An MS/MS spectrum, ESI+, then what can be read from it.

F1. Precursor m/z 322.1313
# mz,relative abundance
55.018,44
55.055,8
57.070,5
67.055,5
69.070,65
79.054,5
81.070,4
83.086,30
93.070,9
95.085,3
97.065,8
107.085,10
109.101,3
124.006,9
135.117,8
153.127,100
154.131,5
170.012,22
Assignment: Ranked ion formulas (unconfirmed): C13H24NO6S+ (score 0.83, explains 97%); C16H21ClN3O2+ (score 0.13, explains 93%). The first would be C13H23NO6S as [M+H]+. Assuming C13H24NO6S+: peaks explained: 170.012 C3H8NO5S+, 153.127 C10H17O+, 135.117 C10H15+, 124.006 C2H6NO3S+, 107.085 C8H11+, 97.065 C6H9O+, 93.070 C7H9+, 83.086 C6H11+, 79.054 C6H7+, 69.070 C5H9+, 67.055 C5H7+, 57.070 C4H9+, 55.055 C4H7+, 55.018 C3H3O+. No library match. Retention 2.9 min.

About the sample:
Source given for the study: environmental samples
Acquired on: Q Exactive
Preparation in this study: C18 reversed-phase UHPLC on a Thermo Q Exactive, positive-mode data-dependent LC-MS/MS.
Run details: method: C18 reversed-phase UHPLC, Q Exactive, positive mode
Dataset: EMP 500 Metabolomics
